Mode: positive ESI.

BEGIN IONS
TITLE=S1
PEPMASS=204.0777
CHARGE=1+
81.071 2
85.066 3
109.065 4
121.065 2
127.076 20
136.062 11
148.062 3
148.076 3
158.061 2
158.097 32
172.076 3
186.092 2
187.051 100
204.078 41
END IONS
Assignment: Losses from the precursor: NH3 to 187.051. Low-mass fragments fit 136.062 C5H6N5+, 127.076 C7H11O2+. No confident formula. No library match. RT 3.1 min.

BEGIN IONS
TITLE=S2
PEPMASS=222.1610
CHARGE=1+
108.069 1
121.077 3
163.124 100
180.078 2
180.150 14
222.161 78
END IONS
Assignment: Losses from the precursor: C2H2O to 180.150. Ion C12H20N3O+, likely [M+H]+ of C12H19N3O; structure open. RT 3.1 min.

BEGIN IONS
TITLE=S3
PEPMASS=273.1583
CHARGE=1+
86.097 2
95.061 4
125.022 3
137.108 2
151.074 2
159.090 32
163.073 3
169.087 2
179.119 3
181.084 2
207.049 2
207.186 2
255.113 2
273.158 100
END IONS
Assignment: Fragments: 179.119 C10H15N2O+, 159.090 C8H12N2Na+, 95.061 C5H7N2+. Ion C14H22N2NaO2+, likely [M+Na]+ of C14H22N2O2; structure open. Class: Carboxylic acids and derivatives. RT 3.1 min.
Candidates for C14H22N2O2 [M+Na]+, with the chance of each: rivastigmine, CCN(C)C(=O)Oc1cccc(C(C)N(C)C)c1 20% | Lidocaine-N-Oxide, CC[N+]([O-])(CC)CC(=O)Nc1c(C)cccc1C 4% | 3-Hydroxylidocaine, CCN(CC)CC(=O)Nc1c(C)ccc(O)c1C 4% | not listed 72%

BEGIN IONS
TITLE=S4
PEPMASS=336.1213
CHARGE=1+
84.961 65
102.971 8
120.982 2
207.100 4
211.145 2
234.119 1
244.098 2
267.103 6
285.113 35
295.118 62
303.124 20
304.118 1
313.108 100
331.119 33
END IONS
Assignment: Reads as calcium adduct ion (CaC11H24N2O7+). RT 3.1 min.

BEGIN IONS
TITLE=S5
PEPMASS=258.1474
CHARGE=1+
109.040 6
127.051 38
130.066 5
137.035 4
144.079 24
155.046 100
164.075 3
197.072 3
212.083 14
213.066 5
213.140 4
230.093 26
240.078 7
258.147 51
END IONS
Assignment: Low-mass fragments fit 127.051 C5H7N2O2+, 109.040 C5H5N2O+. No confident formula. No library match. RT 3.0 min.

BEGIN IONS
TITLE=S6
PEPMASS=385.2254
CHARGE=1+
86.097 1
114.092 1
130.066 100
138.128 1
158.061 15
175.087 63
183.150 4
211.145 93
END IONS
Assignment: Fragments: 211.145 C11H19N2O2+, 175.087 C10H11N2O+, 158.061 C10H8NO+, 130.066 C9H8N+. Ion C21H29N4O3+, likely [M+H]+ of C21H28N4O3; structure open. Class: Carboxylic acids and derivatives. RT 3.0 min.

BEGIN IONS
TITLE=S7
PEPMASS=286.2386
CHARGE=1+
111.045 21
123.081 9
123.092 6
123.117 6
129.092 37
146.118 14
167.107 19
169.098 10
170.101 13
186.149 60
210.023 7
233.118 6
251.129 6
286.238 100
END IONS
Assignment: Assigned ions: 186.149 C10H20NO2+, 146.118 C7H16NO2+, 129.092 C7H13O2+, 111.045 C6H7O2+. Best ion formula, uncertain: C16H32NO3+. RT 3.2 min.

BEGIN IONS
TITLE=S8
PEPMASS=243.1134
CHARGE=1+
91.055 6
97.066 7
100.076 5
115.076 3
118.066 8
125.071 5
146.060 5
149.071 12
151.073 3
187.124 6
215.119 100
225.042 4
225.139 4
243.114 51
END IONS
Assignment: Losses from the precursor: CO to 215.119. Main product ions: 215.119 C13H15N2O+, 149.071 C8H9N2O+. Ion C14H15N2O2+, likely [M+H]+ of C14H14N2O2; structure open. RT 3.2 min.
Candidates, with the chance of each: O=C1NC(=Cc2ccccc2)C(=O)N2CCCC12 as [M+H]+ 42% | 3-benzylidene-6-propylidenepiperazine-2,5-dione, CCC=c1[nH]c(=O)c(=Cc2ccccc2)[nH]c1=O as [M+H]+ 3% | O=C1NC(C(O)c2ccccc2)C(=O)N2CCCC12 as [M+H-H2O]+ 3% | not listed 52%

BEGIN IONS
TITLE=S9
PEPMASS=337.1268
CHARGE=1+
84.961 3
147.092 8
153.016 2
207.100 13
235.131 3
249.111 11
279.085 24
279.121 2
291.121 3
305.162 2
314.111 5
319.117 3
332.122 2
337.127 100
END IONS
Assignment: Losses from the precursor: H2O to 319.117, CH2O2 to 291.121. Best ion formula, uncertain: C15H22NaO7+. RT 2.9 min.

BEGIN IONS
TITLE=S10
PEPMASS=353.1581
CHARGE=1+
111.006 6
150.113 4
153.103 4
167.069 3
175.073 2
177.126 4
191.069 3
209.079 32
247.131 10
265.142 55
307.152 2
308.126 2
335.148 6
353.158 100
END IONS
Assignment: Losses from the precursor: H2O to 335.148. Ion C16H26NaO7+, likely [M+Na]+ of C16H26O7; structure open. RT 3.0 min.

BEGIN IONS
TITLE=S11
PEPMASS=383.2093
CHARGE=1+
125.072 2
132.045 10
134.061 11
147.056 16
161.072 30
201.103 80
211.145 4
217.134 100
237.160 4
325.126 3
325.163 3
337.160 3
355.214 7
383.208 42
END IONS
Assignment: Tentative formulas, best first: C21H27N4O3+ (score 0.60, explains 86%). The first would be C21H26N4O3 as [M+H]+. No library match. RT 2.9 min.

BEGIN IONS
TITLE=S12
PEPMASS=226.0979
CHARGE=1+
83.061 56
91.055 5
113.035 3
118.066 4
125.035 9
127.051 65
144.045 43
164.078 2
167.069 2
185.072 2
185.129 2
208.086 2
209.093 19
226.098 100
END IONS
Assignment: Ion C13H12N3O+, likely [M+H]+ of C13H11N3O; structure open. Class: Indoles and derivatives. RT 3.0 min.
Candidates for C13H11N3O [M+H]+, with the chance of each: 1H-indol-3-yl-(1-methylimidazol-2-yl)methanone, Cn1ccnc1C(=O)c1c[nH]c2ccccc12 15% | Cc1c[nH]c(C(=O)c2c[nH]c3ccccc23)n1 (in silico) 3% | not listed 82%

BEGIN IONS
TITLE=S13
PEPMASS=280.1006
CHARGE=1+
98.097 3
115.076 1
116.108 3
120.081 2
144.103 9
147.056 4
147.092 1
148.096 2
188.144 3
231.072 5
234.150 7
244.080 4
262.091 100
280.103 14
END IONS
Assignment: Losses from the precursor: H2O to 262.091. Fragment formulas: 262.091 C14H16NO2S+, 144.103 C7H14NO2+. Best ion formula, uncertain: C14H18NO3S+. RT 3.0 min.

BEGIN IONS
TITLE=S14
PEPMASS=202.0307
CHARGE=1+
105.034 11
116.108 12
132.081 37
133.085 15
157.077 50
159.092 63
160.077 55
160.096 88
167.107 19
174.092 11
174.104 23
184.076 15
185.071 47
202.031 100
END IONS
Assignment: Composition C9H9NNaOS+; not identified further. This ion alone may not settle the call. Some main peaks are unassigned, so the spectrum may be mixed. RT 2.9 min.

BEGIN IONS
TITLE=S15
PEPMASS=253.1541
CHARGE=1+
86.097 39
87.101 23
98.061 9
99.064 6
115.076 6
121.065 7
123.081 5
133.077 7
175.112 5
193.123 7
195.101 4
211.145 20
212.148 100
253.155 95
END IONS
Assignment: Low-mass fragments fit 133.077 C8H9N2+, 98.061 C5H8NO+, 86.097 C5H12N+. Commonly read as 86.097 (leucine or isoleucine immonium), though other structures fit. No confident formula. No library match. RT 3.2 min.

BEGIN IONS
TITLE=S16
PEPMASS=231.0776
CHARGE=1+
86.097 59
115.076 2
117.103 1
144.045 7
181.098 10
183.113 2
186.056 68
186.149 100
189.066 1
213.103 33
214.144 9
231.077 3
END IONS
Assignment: Losses from the precursor: CH3NO to 186.056. Best ion formula, uncertain: C12H11N2O3+. This spectrum alone may not be enough to confirm it. Some main peaks are unassigned, so the spectrum may be mixed. RT 3.1 min.

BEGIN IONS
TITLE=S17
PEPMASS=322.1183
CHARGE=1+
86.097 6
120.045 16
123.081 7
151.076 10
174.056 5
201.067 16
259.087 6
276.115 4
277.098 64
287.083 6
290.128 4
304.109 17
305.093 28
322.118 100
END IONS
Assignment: Losses from the precursor: NH3 to 305.093, H2O to 304.109, CH3NO to 277.098. Composition C16H17N3NaO3+; not identified further. This ion alone may not settle the call. RT 3.1 min.

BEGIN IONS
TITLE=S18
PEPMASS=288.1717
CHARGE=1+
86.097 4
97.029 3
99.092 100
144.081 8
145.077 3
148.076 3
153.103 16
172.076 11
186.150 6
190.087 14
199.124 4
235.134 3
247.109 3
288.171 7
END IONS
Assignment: Fragments: 190.087 C11H12NO2+, 153.103 C8H13N2O+, 99.092 C5H11N2+. Ion C16H22N3O2+, likely [M+H]+ of C16H21N3O2; structure open. RT 3.0 min.

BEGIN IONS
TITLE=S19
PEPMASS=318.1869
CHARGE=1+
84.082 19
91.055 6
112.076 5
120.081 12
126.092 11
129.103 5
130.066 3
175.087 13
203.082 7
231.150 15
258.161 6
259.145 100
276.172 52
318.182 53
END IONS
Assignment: Low-mass fragments fit 126.092 C7H12NO+, 120.081 C8H10N+, 84.082 C5H10N+. Commonly read as 84.082 (lysine or pipecolate immonium), though other structures fit. No confident formula. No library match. RT 2.9 min.

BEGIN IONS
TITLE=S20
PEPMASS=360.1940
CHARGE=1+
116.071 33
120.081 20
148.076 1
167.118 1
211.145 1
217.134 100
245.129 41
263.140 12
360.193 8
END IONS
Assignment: Likely Pro-Phe-Pro, O=C(NC(Cc1ccccc1)C(=O)N1CCCC1C(=O)O)C1CCCN1 or a close isomer (C19H25N3O4, [M+H]+). Class: Polypeptides. RT 2.9 min.
Candidates for C19H25N3O4 [M+H]+, with the chance of each: Pro-Phe-Pro, O=C(NC(Cc1ccccc1)C(=O)N1CCCC1C(=O)O)C1CCCN1 74% | Phe-Pro-Pro, NC(Cc1ccccc1)C(=O)N1CCCC1C(=O)N1CCCC1C(=O)O 8% | not listed 18%

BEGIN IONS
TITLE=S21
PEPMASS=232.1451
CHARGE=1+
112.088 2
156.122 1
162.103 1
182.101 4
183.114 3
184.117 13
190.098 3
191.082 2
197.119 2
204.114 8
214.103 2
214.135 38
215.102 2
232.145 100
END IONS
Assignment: Losses from the precursor: H2O to 214.135, C2H4 to 204.114. Ion C13H18N3O+, likely [M+H]+ of C13H17N3O; structure open. RT 3.0 min.

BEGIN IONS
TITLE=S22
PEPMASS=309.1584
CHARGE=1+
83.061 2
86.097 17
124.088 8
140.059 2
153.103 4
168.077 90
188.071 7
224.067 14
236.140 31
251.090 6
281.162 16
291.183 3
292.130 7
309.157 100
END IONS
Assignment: Low-mass fragments fit 124.088 C6H10N3+, 86.097 C5H12N+. Commonly read as 86.097 (leucine or isoleucine immonium), though other structures fit. No confident formula. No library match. RT 3.1 min.

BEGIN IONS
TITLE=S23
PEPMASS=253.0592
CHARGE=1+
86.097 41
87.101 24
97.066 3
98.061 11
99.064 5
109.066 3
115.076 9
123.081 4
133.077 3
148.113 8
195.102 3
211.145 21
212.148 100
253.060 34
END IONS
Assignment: Low-mass fragments fit 115.076 C6H11O2+, 98.061 C5H8NO+, 86.097 C5H12N+. Commonly read as 86.097 (leucine or isoleucine immonium), though other structures fit. No confident formula. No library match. RT 3.1 min.

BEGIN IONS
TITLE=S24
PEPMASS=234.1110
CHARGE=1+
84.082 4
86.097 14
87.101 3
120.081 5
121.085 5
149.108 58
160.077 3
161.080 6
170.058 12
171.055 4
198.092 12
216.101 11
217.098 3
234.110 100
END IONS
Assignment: Losses from the precursor: H2O to 216.101. Best ion formula, uncertain: C11H17NNaO3+. This ion alone may not settle the call. RT 2.9 min.

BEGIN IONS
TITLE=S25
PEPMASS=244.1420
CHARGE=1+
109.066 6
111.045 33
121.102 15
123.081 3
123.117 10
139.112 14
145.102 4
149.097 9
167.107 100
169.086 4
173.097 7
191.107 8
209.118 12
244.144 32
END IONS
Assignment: Best ion formula, uncertain: C12H19N3NaO+. This ion alone may not settle the call. Some main peaks are unassigned, so the spectrum may be mixed. RT 3.1 min.

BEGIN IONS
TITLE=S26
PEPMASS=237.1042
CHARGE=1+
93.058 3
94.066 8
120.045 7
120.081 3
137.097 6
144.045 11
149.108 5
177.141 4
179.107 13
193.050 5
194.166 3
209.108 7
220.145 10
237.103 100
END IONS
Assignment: Losses from the precursor: CO to 209.108. Low-mass fragments fit 149.108 C9H13N2+, 137.097 C9H13O+. No confident formula. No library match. RT 3.0 min.

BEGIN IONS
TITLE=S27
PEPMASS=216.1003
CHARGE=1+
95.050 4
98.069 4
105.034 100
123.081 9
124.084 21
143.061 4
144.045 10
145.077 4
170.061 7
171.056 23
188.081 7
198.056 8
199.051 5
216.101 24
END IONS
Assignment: Ion C11H15NNaO2+, likely [M+Na]+ of C11H15NO2; structure open. Class: Benzene and substituted derivatives. This scan alone may not settle the call. RT 2.9 min.
Candidates for C11H15NO2 [M+Na]+, with the chance of each: Ethyl 2-(ethylamino)benzoate, CCNc1ccccc1C(=O)OCC 28% | not listed 72%

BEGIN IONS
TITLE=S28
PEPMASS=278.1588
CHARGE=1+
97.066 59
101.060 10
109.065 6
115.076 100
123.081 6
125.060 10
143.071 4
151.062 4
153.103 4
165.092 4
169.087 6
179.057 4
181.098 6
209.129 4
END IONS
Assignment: Low-mass fragments fit 115.076 C6H11O2+, 101.060 C5H9O2+, 97.066 C6H9O+. No confident formula. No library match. RT 3.0 min.

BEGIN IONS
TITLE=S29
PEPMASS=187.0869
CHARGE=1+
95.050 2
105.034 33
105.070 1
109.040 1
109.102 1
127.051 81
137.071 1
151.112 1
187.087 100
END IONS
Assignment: Composition C11H11N2O+; not identified further. RT 2.9 min.

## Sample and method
The study covers: Epicoccum, Bacillus
MS platform: Q Exactive
Preparation in this study: Crude extracts of 1 L cultures grown for 1 week; analysed on a Q Exactive mass spectrometer.
Time: 1 week
Material: crude extract of culture
Study: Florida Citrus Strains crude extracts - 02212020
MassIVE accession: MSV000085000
